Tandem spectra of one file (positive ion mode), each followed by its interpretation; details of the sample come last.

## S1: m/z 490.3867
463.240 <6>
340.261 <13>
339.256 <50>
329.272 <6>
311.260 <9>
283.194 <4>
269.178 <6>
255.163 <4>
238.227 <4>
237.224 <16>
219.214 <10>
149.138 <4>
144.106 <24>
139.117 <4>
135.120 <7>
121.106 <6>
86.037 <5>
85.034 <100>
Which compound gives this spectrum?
Best ion formula, uncertain: C30H52NO4+. This scan alone may not settle the call. tR 5.4 min.

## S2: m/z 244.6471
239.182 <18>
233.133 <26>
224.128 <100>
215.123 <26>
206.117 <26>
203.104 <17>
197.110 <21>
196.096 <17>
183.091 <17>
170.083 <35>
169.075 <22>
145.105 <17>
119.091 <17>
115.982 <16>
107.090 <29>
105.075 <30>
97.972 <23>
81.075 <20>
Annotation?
No confident formula. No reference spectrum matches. tR 5.5 min.

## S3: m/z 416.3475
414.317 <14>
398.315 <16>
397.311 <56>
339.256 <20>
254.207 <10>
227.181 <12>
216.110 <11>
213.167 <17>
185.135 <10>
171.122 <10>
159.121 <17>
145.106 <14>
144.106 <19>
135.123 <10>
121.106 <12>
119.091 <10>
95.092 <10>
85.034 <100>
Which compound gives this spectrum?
No confident formula. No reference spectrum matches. tR 5.5 min.

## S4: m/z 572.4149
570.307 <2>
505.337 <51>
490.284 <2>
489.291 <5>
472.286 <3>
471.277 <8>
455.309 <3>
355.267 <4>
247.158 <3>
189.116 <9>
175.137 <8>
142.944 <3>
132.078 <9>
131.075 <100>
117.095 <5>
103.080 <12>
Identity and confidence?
Best ion formula, uncertain: C31H58NO8+. The call may need more than this one scan. Confidence 0.52. tR 5.6 min.

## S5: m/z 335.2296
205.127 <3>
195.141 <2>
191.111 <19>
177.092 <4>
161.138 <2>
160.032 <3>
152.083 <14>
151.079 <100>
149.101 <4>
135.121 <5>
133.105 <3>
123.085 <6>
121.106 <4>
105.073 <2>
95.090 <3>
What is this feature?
Formula candidates: C17H35O4S+ 0.18. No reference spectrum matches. tR 6.1 min.

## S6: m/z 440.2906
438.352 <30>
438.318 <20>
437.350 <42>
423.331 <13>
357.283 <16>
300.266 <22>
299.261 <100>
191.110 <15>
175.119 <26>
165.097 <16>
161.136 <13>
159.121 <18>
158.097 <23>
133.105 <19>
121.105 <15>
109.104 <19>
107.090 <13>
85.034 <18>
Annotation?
No confident formula. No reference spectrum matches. tR 6.3 min.

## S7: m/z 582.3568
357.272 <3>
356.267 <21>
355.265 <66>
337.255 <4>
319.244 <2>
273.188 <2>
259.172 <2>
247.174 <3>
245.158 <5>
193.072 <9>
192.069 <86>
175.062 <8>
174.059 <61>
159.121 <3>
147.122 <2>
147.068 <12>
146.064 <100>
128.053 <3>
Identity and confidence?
Best ion formula, uncertain: C30H50N3O6S+. The selected precursor is its M+2 isotope peak. Confidence 0.56. tR 6.3 min.

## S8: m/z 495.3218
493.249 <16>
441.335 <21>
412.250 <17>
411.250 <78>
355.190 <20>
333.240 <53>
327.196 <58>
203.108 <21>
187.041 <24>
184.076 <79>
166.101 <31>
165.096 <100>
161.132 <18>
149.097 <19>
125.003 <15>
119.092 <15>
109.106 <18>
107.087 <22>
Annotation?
Best ion formula, uncertain: C23H48N2O7P+. Another ion of the same compound would help confirm this. Confidence 0.79. tR 6.4 min.
Assigned peaks: 107.087 C8H11+; 149.097 C10H13O+; 161.132 C12H17+; 187.041 C11H7O3+; 203.108 C13H15O2+; 327.196 C14H32O6P+; 355.190 C15H32O7P+; 411.250 C19H40O7P+ (C4H8N2 lost); 412.250 C18H39NO7P+ (C5H9N lost)

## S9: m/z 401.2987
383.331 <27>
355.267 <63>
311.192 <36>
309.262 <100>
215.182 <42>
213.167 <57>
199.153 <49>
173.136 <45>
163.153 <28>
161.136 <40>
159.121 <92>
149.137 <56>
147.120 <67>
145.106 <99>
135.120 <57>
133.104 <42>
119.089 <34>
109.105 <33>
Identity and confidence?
No confident formula. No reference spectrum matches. tR 6.8 min.

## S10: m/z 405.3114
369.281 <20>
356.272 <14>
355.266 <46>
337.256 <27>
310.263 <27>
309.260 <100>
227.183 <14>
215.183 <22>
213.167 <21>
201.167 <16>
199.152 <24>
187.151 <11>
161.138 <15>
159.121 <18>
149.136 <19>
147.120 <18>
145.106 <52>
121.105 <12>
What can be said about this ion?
Best ion formula, uncertain: C27H42NaO+. Another ion of the same compound would help confirm this. Some main peaks are unassigned, so the spectrum may be mixed. tR 6.8 min.

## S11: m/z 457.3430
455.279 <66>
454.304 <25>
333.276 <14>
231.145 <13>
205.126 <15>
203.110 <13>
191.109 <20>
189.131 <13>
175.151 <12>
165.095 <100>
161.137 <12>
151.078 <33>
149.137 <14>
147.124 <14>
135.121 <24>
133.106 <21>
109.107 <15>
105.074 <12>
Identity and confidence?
No confident formula. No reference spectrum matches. tR 7.0 min.

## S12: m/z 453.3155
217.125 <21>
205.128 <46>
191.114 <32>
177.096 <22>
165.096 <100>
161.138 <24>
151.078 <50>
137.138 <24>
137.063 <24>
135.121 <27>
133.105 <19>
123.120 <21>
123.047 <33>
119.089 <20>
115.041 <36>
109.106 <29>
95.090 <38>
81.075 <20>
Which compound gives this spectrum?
Formula candidates: C25H45N2O3S+ 0.10. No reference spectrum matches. tR 7.0 min.

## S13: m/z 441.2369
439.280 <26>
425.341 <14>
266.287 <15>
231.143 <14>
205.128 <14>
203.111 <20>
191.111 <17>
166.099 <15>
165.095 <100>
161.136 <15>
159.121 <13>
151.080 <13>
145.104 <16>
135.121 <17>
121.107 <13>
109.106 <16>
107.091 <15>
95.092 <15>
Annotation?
No confident formula. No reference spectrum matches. tR 7.0 min.

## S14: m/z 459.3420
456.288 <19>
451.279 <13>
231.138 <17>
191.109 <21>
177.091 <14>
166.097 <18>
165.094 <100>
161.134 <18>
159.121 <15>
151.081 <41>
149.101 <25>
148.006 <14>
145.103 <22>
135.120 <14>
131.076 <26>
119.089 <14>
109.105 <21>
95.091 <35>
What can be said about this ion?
No confident formula. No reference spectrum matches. tR 7.1 min.

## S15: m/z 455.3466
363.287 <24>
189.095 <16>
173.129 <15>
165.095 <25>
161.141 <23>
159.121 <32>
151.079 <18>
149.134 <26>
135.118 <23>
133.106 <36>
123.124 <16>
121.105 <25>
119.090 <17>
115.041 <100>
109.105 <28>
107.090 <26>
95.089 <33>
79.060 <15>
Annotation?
No confident formula. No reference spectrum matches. tR 7.4 min.

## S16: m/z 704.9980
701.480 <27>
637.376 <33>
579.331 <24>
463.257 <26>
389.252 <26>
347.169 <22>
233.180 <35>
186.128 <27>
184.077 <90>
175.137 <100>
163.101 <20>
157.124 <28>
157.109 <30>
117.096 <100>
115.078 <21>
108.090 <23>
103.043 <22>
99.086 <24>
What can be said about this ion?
Formula candidates: C19H22BrF3KN4O14+ 0.50. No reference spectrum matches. tR 8.2 min.

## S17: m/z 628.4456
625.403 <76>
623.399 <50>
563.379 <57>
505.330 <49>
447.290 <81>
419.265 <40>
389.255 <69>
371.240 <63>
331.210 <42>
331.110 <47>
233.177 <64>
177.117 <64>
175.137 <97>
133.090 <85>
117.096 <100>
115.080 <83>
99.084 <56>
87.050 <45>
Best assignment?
Likely siloxane background ion. This scan alone may not settle the call. Confidence 0.93. tR 9.0 min.

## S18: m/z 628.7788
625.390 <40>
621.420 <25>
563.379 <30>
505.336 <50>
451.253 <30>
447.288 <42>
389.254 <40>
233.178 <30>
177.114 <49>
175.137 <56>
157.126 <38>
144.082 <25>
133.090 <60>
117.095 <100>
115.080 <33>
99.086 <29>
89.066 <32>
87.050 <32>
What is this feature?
Likely siloxane background ion. This scan alone may not settle the call. Confidence 0.93. tR 9.0 min.

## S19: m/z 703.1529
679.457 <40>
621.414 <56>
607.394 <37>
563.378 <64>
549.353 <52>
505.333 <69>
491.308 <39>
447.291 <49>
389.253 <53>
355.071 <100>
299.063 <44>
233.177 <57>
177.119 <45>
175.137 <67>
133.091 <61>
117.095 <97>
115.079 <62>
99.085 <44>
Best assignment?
Likely siloxane background ion. This scan alone may not settle the call. Confidence 0.93. tR 9.5 min.

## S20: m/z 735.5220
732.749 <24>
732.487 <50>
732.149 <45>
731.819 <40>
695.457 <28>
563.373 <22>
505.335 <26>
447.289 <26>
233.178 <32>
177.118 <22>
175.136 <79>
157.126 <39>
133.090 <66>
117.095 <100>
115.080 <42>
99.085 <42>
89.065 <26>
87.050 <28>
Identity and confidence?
No confident formula. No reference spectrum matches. tR 9.7 min.

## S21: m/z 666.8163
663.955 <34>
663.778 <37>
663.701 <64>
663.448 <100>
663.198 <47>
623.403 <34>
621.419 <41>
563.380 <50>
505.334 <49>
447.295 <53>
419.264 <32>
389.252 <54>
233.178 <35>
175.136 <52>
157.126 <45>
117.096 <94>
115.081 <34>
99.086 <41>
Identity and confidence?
Likely inorganic or metal-containing ion. This scan alone may not settle the call. Confidence 0.67. tR 10.0 min.

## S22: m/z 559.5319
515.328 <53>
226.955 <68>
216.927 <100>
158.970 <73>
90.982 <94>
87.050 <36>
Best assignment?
Likely inorganic or metal-containing ion. Confidence 0.80. tR 11.6 min.

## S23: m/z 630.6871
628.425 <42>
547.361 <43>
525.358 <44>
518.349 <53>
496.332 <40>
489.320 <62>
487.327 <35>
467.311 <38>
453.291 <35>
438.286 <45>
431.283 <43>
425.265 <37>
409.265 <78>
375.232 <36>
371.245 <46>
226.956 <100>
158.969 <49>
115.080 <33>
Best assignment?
Likely inorganic or metal-containing ion. This scan alone may not settle the call. Confidence 0.75. tR 11.6 min.

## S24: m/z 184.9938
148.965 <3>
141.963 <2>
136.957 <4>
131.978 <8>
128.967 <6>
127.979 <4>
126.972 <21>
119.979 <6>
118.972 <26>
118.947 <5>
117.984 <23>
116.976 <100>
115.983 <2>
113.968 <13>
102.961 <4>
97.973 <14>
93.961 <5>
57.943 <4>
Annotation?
Likely inorganic or metal-containing ion. Confidence 0.80. tR 12.5 min.

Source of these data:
Source: Mus musculus
Instrument: impact
Treatment: uninfected control
Method: LC-MS C18 positive ESI, maXis Impact
Material: feces
Extract: 50% methanol
Infection phase: pre
Health: healthy
Latitude and longitude as deposited: 32.84 N, 117.26 W
Time: day 0 post-infection
